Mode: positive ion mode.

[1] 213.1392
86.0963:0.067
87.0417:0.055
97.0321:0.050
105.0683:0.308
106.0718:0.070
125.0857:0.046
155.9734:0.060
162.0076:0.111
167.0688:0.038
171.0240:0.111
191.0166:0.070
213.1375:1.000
Composition C14H17N2+; not identified further. A better scan would help confirm this. Retention 2.2 min.

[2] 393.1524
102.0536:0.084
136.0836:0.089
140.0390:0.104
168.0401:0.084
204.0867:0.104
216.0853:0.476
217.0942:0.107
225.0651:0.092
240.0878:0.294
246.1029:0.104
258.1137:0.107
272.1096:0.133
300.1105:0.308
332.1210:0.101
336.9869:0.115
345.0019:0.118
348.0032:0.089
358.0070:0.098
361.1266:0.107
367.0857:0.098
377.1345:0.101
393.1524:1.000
Ion formula probably C16H21N6O6+. A better scan would help confirm this. Retention 2.3 min.
Peaks:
  168.0401 C6H6N3O3+
  204.0867 C8H14NO5+
  216.0853 C7H12N4O4+•
  217.0942 C7H13N4O4+
  225.0651 C13H9N2O2+
  300.1105 C14H14N5O3+ (C2H7NO3 lost)
  332.1210 C14H16N6O4+•
  361.1266 C15H17N6O5+ (CH4O lost)
  377.1345 C16H19N5O6+•
  393.1524 C16H21N6O6+ precursor
Candidates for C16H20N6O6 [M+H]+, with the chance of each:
  0.27 COC(=O)NC(C(=O)OC)C(O)Cc1c(C)nc2n(C)c3nc[nH]c3c(=O)n12
  0.73 other

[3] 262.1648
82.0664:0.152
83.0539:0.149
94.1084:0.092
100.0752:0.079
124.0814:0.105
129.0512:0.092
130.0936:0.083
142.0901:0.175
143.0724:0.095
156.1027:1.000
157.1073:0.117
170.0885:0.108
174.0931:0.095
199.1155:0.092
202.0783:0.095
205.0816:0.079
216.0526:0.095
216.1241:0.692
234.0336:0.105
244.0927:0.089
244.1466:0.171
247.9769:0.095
Ion C12H24NO5+, likely [M+H]+ of C12H23NO5; structure open. Retention 2.4 min.
Peaks:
  100.0752 C5H10NO+
  156.1027 C8H14NO2+
  216.1241 C10H18NO4+ (C2H6O lost)
Candidates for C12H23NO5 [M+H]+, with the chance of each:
  0.06 methyl 4-(2,2-diethoxyethyl)morpholine-3-carboxylate, CCOC(CN1CCOCC1C(=O)OC)OCC
  0.04 methyl 4-(2,2-diethoxyethyl)morpholine-2-carboxylate, CCOC(CN1CCOC(C(=O)OC)C1)OCC
  0.90 other

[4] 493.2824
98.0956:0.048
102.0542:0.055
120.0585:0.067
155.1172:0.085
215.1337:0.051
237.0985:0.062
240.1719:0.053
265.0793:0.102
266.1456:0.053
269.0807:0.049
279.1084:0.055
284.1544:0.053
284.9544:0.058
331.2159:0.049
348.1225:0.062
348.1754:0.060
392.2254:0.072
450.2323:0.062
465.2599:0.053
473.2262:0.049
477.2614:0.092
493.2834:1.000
Composition C28H37N4O4+; not identified further. A better scan would help confirm this. Retention 2.4 min.

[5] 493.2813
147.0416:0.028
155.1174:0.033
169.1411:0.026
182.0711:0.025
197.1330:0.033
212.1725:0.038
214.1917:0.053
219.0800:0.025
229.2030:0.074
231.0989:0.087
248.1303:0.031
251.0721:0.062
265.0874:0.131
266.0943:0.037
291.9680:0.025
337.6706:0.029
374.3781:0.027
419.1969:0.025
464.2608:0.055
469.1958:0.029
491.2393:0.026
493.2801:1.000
[M+H]+ of C28H36N4O4; a weak lead is O=C1C2c3cc(ccc3OC2c2ccc(O)cc2)C2CC(O)=NCCCN1CCCCNCCCN2 or something close to it. A better scan would help confirm this. Retention 2.4 min.
Peaks:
  155.1174 C8H15N2O+
  182.0711 C11H8N3+
  197.1330 C15H17+
  214.1917 C11H24N3O+
  219.0800 C16H11O+
  229.2030 C11H25N4O+
  231.0989 C12H13N3O2+•
  248.1303 C17H16N2+•
  265.0874 C17H13O3+
  266.0943 C17H14O3+•
  419.1969 C25H27N2O4+ (C3H10N2 lost)
  493.2801 C28H37N4O4+ precursor
Candidates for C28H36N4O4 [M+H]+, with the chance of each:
  0.38 O=C1C2c3cc(ccc3OC2c2ccc(O)cc2)C2CC(O)=NCCCN1CCCCNCCCN2
  0.11 O=C1CC2NCCCNCCCCN(CCCN1)C(=O)C1c3c(cccc32)OC1c1ccc(O)cc1
  0.05 O=C1CC2NCCCNCCCCN(CCCN1)C(=O)C=Cc1ccc(O)c(c1)Oc1ccc2cc1
  0.46 other

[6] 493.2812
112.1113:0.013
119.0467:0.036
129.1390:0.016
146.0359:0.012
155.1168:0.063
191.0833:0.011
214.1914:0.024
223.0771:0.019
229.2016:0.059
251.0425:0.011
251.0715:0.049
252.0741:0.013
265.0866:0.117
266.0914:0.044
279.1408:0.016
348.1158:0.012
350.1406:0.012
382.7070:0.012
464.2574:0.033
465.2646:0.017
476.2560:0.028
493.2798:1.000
[M+H]+ of C28H36N4O4; a weak lead is O=C1CC2NCCCNCCCCN(CCCN1)C(=O)C1c3c(cccc32)OC1c1ccc(O)cc1 or something close to it. Retention 2.5 min.
Peaks:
  112.1113 C7H14N+
  129.1390 C7H17N2+
  214.1914 C11H24N3O+
  229.2016 C11H25N4O+
  251.0715 C16H11O3+
  265.0866 C17H13O3+
  350.1406 C21H20NO4+
  464.2574 C27H34N3O4+ (CH3N lost)
  465.2646 C27H35N3O4+•
  476.2560 C28H34N3O4+ (NH3 lost)
  493.2798 C28H37N4O4+ precursor
Candidates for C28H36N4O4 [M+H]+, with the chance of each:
  0.27 O=C1C2c3cc(ccc3OC2c2ccc(O)cc2)C2CC(O)=NCCCN1CCCCNCCCN2
  0.15 O=C1CC2NCCCNCCCCN(CCCN1)C(=O)C=Cc1ccc(O)c(c1)Oc1ccc2cc1
  0.14 O=C1CC2NCCCNCCCCN(CCCN1)C(=O)C1c3c(cccc32)OC1c1ccc(O)cc1
  0.44 other

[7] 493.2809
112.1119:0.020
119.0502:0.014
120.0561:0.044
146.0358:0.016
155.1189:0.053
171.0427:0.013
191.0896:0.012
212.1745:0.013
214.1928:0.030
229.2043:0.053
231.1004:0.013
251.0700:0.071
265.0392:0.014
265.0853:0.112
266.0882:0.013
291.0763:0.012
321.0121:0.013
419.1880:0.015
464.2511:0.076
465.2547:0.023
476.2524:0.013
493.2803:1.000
[M+H]+ of C28H36N4O4; a weak lead is O=C1CC2NCCCNCCCCN(CCCN1)C(=O)C1c3c(cccc32)OC1c1ccc(O)cc1 or something close to it. Retention 2.5 min.
Peaks:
  112.1119 C7H14N+
  119.0502 C8H7O+
  120.0561 C6H6N3+
  146.0358 C7H4N3O+
  155.1189 C8H15N2O+
  171.0427 C9H5N3O+•
  212.1745 C11H22N3O+
  251.0700 C16H11O3+
  265.0853 C17H13O3+
  291.0763 C17H11N2O3+
  476.2524 C28H34N3O4+ (NH3 lost)
  493.2803 C28H37N4O4+ precursor
Candidates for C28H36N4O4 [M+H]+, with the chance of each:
  0.27 O=C1C2c3cc(ccc3OC2c2ccc(O)cc2)C2CC(O)=NCCCN1CCCCNCCCN2
  0.15 O=C1CC2NCCCNCCCCN(CCCN1)C(=O)C=Cc1ccc(O)c(c1)Oc1ccc2cc1
  0.14 O=C1CC2NCCCNCCCCN(CCCN1)C(=O)C1c3c(cccc32)OC1c1ccc(O)cc1
  0.44 other

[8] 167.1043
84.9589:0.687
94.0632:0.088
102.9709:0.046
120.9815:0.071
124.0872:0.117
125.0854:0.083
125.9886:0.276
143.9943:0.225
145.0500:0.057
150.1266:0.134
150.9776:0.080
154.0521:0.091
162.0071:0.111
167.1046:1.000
Likely inorganic or metal-containing ion. A better scan would help confirm this. Retention 2.5 min.

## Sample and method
Species: Homo sapiens
MS platform: impact
Sample: time: day 0; material: feces; extract: ethanol-water (9:1); clinical group: healthy; method: C18 reverse phase, ESI positive, Maxis Impact HD
Study: Malawi Legume Study
